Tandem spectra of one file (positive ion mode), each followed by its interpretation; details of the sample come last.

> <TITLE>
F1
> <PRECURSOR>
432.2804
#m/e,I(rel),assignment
133.0859,100,C6H13O3+ (*CCOCCOCCO)
89.0601,74,C4H9O2+ (*CCOCCO)
177.1117,26,C8H17O4+ (*CCOCCOCCOCCO)
415.2546,9,C18H39O10+ (NH3 lost)
134.0893,6,
296.1007,6,
221.1420,5,
239.1462,4,
[M+NH4]+ of C18H38O10, probably Nonaethylene glycol, OCCOCCOCCOCCOCCOCCOCCOCCOCCO. Likely class: Organooxygen compounds. RT 3.5 min.
Ranked candidates for C18H38O10 [M+NH4]+: Nonaethylene glycol, OCCOCCOCCOCCOCCOCCOCCOCCOCCO, p=0.86 | none of these, p=0.14

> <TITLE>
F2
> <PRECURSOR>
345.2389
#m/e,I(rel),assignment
186.1490,100,C10H20NO2+ (C7H13NO3 lost)
188.1284,36,C9H18NO3+ (C8H15NO2 lost)
142.1230,11,C8H16NO+
105.0356,11,C7H5O+
125.0226,10,C6H5O3+
164.1194,8,
219.0545,6,
163.0738,5,C5H11N2O4+ (C12H22O lost)
179.0676,5,C5H11N2O5+ (C12H22 lost)
106.0354,5,
174.0586,5,
98.0944,5,
137.0596,5,C8H9O2+
146.0686,5,
96.0529,5,
149.0387,5,
169.1397,5,
271.1994,5,C14H27N2O3+ (C3H6O2 lost)
161.0958,5,C11H13O+ (C6H20N2O4 lost)
165.0754,5,C6H13O5+ (C11H20N2 lost)
C17H33N2O5+; most likely C17H32N2O5 as [M+H]+. No structure assigned. A better scan would help confirm this. RT 3.1 min.

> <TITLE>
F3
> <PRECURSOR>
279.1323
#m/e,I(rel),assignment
136.0762,100,C8H10NO+ (C6H9NO3 lost)
91.0539,33,C7H7+ (C7H12N2O4 lost)
119.0487,31,C8H7O+ (C6H12N2O3 lost)
116.0719,18,C5H10NO2+ (C9H9NO2 lost)
125.0056,16,
148.0415,9,C8H6NO2+ (C6H13NO2 lost)
221.1156,8,C13H17O3+ (CH2N2O lost)
109.1017,7,C8H13+ (C6H6N2O4 lost)
118.0640,7,C8H8N+ (C6H11NO4 lost)
123.0796,6,
178.0548,6,
189.0438,5,
261.1482,5,
160.0423,5,
110.0692,5,
70.0668,5,C4H8N+
134.0969,4,C9H12N+ (C5H7NO4 lost)
188.0700,4,C11H10NO2+ (C3H9NO2 lost)
141.0723,4,
205.0777,4,
Tentatively tyrosyl-proline, NC(Cc1ccc(O)cc1)C(=O)N1CCCC1C(=O)O or a related isomer (C14H18N2O4, [M+H]+). RT 0.7 min.
Ranked candidates for C14H18N2O4 [M+H]+: tyrosyl-proline, NC(Cc1ccc(O)cc1)C(=O)N1CCCC1C(=O)O, p=0.58 | none of these, p=0.42

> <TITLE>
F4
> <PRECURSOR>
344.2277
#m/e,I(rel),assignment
186.1479,100,C10H20NO2+ (C4H14O6 lost)
187.1517,20,
188.1296,19,C9H18NO3+ (C5H16O5 lost)
142.1208,11,
133.0877,9,C6H13O3+
153.0538,6,C8H9O3+ (C6H25NO5 lost)
168.1391,5,C10H18NO+ (C4H16O7 lost)
125.0218,5,C6H5O3+
130.0876,5,
144.1069,4,
157.0844,4,
112.9911,4,
175.0279,4,
136.0751,4,
Tentative composition C14H34NO8+. RT 3.1 min.

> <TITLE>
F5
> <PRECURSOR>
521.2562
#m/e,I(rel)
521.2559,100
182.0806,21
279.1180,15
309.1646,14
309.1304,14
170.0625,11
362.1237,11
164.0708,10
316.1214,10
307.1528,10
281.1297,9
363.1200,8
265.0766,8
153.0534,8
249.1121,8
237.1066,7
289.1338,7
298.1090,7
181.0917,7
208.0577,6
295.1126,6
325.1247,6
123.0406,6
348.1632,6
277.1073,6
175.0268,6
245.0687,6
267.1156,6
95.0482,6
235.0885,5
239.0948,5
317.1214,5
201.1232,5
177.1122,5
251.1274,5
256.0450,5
Tentative composition C22H42NaO12+. Another ion of the same compound would help confirm this. RT 3.6 min.

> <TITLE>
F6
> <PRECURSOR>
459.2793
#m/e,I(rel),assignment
89.0601,100,C4H9O2+ (*CCOCCO)
133.0858,53,C6H13O3+ (*CCOCCOCCO)
177.1140,14,C8H17O4+ (*CCOCCOCCOCCO)
267.1074,12,
283.1167,11,
256.0475,10,
318.1814,9,
164.0706,9,
238.0370,8,
134.0893,8,
271.1188,8,
183.0326,7,
215.1409,7,
125.0022,7,
361.0876,7,
343.1020,7,
195.1050,7,
249.1182,6,
219.1032,6,C13H15O3+
301.1498,6,C11H25O9+ (C9H18O2 lost)
325.0934,6,
196.1349,6,
209.0746,6,
211.0935,6,
270.0810,6,
153.0108,6,
367.1393,6,
151.0769,6,C9H11O2+
217.0712,6,C9H13O6+
233.0833,6,C13H13O4+
335.1611,6,
240.1209,5,
228.0917,5,
275.1023,5,
203.0588,5,
311.0935,5,
[M+H]+ of C20H42O11, probably decaethylene glycol, OCCOCCOCCOCCOCCOCCOCCOCCOCCOCCO. A better scan would help confirm this. RT 3.6 min.
Ranked candidates for C20H42O11 [M+H]+: decaethylene glycol, OCCOCCOCCOCCOCCOCCOCCOCCOCCOCCO, p=0.79 | none of these, p=0.21

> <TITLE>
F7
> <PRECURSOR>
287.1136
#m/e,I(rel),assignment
172.0869,100,C10H10N3+ (C4H5NO3 lost)
243.0874,91,C12H11N4O2+ (C2H4O lost)
287.1136,70,C14H15N4O3+ precursor
173.1071,61,C11H13N2+ (C3H2N2O3 lost)
198.0658,36,C11H8N3O+ (C3H7NO2 lost)
216.0773,27,C11H10N3O2+ (C3H5NO lost)
244.1065,25,C13H14N3O2+ (HNCO lost)
200.0815,17,C11H10N3O+ (C3H5NO2 lost)
198.1022,11,C12H12N3+ (C2H3NO3 lost)
216.1130,11,C12H14N3O+ (C2HNO2 lost)
145.0758,11,C9H9N2+ (C5H6N2O3 lost)
189.1025,8,C11H13N2O+ (C3H2N2O2 lost)
158.0829,7,
269.1034,6,C14H13N4O2+ (H2O lost)
190.0987,5,C10H12N3O+ (C4H3NO2 lost)
199.0680,5,
147.0921,5,C9H11N2+ (C5H4N2O3 lost)
174.1079,4,
170.0714,4,C10H8N3+ (C4H7NO3 lost)
270.0887,4,C14H12N3O3+ (NH3 lost)
[M+H]+ of C14H14N4O3, probably 10-(2-hydroxyethyl)-7,8-dimethylbenzo[g]pteridine-2,4-dione, Cc1cc2nc3c(=O)[nH]c(=O)nc-3n(CCO)c2cc1C. RT 3.5 min.
Ranked candidates for C14H14N4O3 [M+H]+: 10-(2-hydroxyethyl)-7,8-dimethylbenzo[g]pteridine-2,4-dione, Cc1cc2nc3c(=O)[nH]c(=O)nc-3n(CCO)c2cc1C, p=0.77 | none of these, p=0.23

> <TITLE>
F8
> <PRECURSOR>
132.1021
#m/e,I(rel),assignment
86.0969,100,C5H12N+ (CH2O2 lost)
69.0707,11,C5H9+ (CH5NO2 lost)
87.1010,11,
Tentatively Leucine, CC(C)CC(N)C(=O)O or a related isomer (C6H13NO2, [M+H]+). RT 0.4 min.
Ranked candidates for C6H13NO2 [M+H]+: Leucine, CC(C)CC(N)C(=O)O, p=0.56 | Isoleucine, CCC(C)C(N)C(=O)O, p=0.08 | none of these, p=0.36

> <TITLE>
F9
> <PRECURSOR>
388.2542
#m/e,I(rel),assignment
89.0597,100,C4H9O2+ (*CCOCCO)
133.0859,82,C6H13O3+ (*CCOCCOCCO)
177.1122,26,C8H17O4+ (*CCOCCOCCOCCO)
125.0072,12,C2H5O6+
87.0443,12,C4H7O2+
205.1254,8,C13H17O2+ (C3H21NO7 lost)
132.0806,7,
371.2256,7,C16H35O9+ (NH3 lost)
140.0689,7,
327.2076,7,
175.0268,6,
221.1353,6,
124.0766,6,
207.0554,6,
110.0727,5,
259.1437,5,
132.9873,5,
203.0503,5,
310.1399,5,
[M+NH4]+ of C16H34O9, probably Octaethylene glycol, OCCOCCOCCOCCOCCOCCOCCOCCO. RT 3.3 min.
Ranked candidates for C16H34O9 [M+NH4]+: Octaethylene glycol, OCCOCCOCCOCCOCCOCCOCCOCCO, p=0.86 | none of these, p=0.14

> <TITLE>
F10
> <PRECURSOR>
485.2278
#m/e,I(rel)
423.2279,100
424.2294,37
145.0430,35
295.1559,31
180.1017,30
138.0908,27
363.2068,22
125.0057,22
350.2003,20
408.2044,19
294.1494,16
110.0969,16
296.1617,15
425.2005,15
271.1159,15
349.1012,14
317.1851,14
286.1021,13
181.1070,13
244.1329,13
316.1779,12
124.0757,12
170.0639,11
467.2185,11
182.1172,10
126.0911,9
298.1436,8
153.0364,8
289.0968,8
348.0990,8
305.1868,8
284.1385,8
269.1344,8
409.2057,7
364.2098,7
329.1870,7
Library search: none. Tentative formulas, best first: C27H37N2O2S2+, score 0.09. Losses from the precursor: H2O to 467.2185. RT 3.5 min.

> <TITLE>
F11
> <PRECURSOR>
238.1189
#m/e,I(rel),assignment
195.1126,100,C10H15N2O2+ (HNCO lost)
167.1171,93,C9H15N2O+ (C2HNO2 lost)
125.0711,85,C6H9N2O+ (C5H7NO2 lost)
98.0602,51,C5H8NO+ (C6H8N2O2 lost)
196.1168,24,
70.0653,19,C4H8N+ (C7H8N2O3 lost)
154.0743,13,
122.0947,12,C3H12N3O2+ (C8H4O lost)
123.0794,12,
168.1214,10,
119.0856,9,C9H11+ (C2H5N3O3 lost)
100.0757,9,C5H10NO+ (C6H6N2O2 lost)
193.1009,9,
179.0630,9,
105.0719,8,C8H9+ (C3H7N3O3 lost)
212.1076,7,
113.0729,7,C5H9N2O+ (C6H7NO2 lost)
163.0714,6,
136.0749,5,C8H10NO+ (C3H6N2O2 lost)
137.0934,5,
148.0777,5,C9H10NO+ (C2H6N2O2 lost)
153.0665,5,C7H9N2O2+ (C4H7NO lost)
194.0954,5,
151.0955,5,
132.0815,5,C9H10N+ (C2H6N2O3 lost)
141.0670,5,C6H9N2O2+ (C5H7NO lost)
193.0712,5,
110.0735,5,
126.0767,5,
150.0997,5,
95.0862,5,C7H11+ (C4H5N3O3 lost)
99.0701,4,
107.0588,4,
Tentative composition C11H16N3O3+. RT 0.6 min.

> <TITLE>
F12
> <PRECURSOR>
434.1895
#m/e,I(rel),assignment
434.1895,100,C17H32N5O4S2+ precursor
169.0967,63,C8H13N2O2+
201.0697,51,
323.1585,16,
392.1749,16,
257.1979,16,C12H25N4O2+ (C5H7NO2S2 lost)
416.1782,15,C17H30N5O3S2+ (H2O lost)
127.0875,14,C6H11N2O+
289.1688,13,
306.1335,12,C12H24N3O2S2+ (C5H8N2O2 lost)
272.1440,12,C12H22N3O2S+ (C5H10N2O2S lost)
374.1676,11,C15H28N5O2S2+ (C2H4O2 lost)
240.1695,10,
170.0999,9,
159.0572,8,C9H7N2O+
183.1114,7,
235.0602,7,
112.1112,7,C7H14N+
215.1869,7,C10H23N4O+
277.1252,6,
417.1631,6,C17H29N4O4S2+ (NH3 lost)
146.1661,6,C7H20N3+
151.0845,5,
266.0975,5,
363.1180,5,C13H23N4O4S2+ (C4H9N lost)
375.1557,5,C15H27N4O3S2+ (C2H5NO lost)
239.1889,5,C12H23N4O+ (C5H9NO3S2 lost)
393.1817,5,
347.1650,5,
304.0747,5,
202.0706,4,
125.0197,4,C2H9N2S2+
304.1125,4,
129.1410,4,
307.1315,4,C16H23N2S2+ (CH9N3O4 lost)
150.0045,4,
C17H32N5O4S2+; most likely C17H31N5O4S2 as [M+H]+. No structure assigned. A better scan would help confirm this. RT 0.5 min.

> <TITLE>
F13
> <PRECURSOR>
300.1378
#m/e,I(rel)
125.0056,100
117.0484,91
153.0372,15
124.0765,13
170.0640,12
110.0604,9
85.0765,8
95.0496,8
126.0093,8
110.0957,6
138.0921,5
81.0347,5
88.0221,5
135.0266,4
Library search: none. Tentative formulas, best first: C13H22N3O3S+, score 0.31. By mass alone: 85.0765 C4H9N2+. RT 0.4 min.

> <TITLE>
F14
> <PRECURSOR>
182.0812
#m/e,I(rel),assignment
148.0395,100,C8H6NO2+ (CH6O lost)
91.0546,52,C7H7+ benzyl/tropylium
119.0497,34,C8H7O+ (CH5NO2 lost)
136.0762,27,C8H10NO+ tyrosine immonium
95.0503,27,C6H7O+ (*c1ccc(O)cc1)
167.0434,25,
123.0433,19,
107.0498,12,C7H7O+ hydroxybenzyl
165.0428,11,
120.0461,10,C7H6NO+ (C2H6O2 lost)
109.0657,8,C7H9O+ (*Cc1ccc(O)cc1)
163.0854,8,
166.0501,8,C8H8NO3+ (CH4 lost)
137.0462,7,
140.0447,6,
138.0547,6,C7H8NO2+ (C2H4O lost)
96.0499,5,
112.0515,5,
92.0566,4,
118.0655,4,C8H8N+ (CH2O2 + H2O lost)
[M+H]+ of C9H11NO3, probably Tyrosine, NC(Cc1ccc(O)cc1)C(=O)O. Likely class: Carboxylic acids and derivatives. RT 0.4 min.
Ranked candidates for C9H11NO3 [M+H]+: Tyrosine, NC(Cc1ccc(O)cc1)C(=O)O, p=0.71 | none of these, p=0.29

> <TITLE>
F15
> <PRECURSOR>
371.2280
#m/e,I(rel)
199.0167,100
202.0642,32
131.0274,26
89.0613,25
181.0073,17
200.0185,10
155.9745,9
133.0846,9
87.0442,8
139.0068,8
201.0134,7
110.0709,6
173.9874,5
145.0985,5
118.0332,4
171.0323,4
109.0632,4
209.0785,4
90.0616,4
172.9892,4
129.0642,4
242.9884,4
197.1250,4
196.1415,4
Ion formula C16H35O9+; adduct and structure open. A better scan would help confirm this. RT 3.3 min.

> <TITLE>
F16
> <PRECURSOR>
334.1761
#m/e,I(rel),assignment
175.0865,100,C10H11N2O+ (C7H13NO3 lost)
158.0609,51,C10H8NO+ (C7H16N2O3 lost)
130.0659,48,C9H8N+
221.0932,38,C11H13N2O3+ (C6H11NO lost)
203.0809,16,C11H11N2O2+ (C6H13NO2 lost)
132.0432,13,C8H6NO+
149.0614,12,C9H9O2+ (C8H15N3O2 lost)
148.0747,12,C9H10NO+ (C8H14N2O3 lost)
120.0821,10,C8H10N+
105.0351,9,C7H5O+
131.0715,9,
187.1792,9,
86.0980,9,C5H12N+
157.0753,8,C10H9N2+ (C7H15NO4 lost)
149.0095,8,
183.0779,8,C8H11N2O3+ (C9H13NO lost)
156.0762,8,C6H10N3O2+ (C11H14O2 lost)
277.1356,8,
176.0899,7,
124.0763,7,C7H10NO+
159.0936,7,C10H11N2+ (C7H13NO4 lost)
123.0391,6,
186.0531,6,C6H8N3O4+ (C11H16 lost)
173.0842,6,
219.1028,5,C13H15O3+ (C4H9N3O lost)
159.0602,5,
C17H24N3O4+; most likely C17H23N3O4 as [M+H]+. No structure assigned. Likely class: Carboxylic acids and derivatives. RT 1.1 min.
Ranked candidates for C17H23N3O4 [M+H]+: CC(C)CC(NC(=O)C(N)CC1C(=O)Nc2ccccc21)C(=O)O, p=0.11 | CC(C)CC(N)C(=O)NC(CC1C(=O)Nc2ccccc21)C(=O)O (in silico), p=0.04 | none of these, p=0.85

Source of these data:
Organism: Homo sapiens
Mass spectrometer: maXis
Preparation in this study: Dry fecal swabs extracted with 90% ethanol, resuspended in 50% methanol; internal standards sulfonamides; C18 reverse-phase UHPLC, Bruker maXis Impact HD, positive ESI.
Material: feces (swab extract)
Method: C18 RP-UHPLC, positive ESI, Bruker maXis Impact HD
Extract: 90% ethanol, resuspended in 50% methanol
Dataset: feeding study
MassIVE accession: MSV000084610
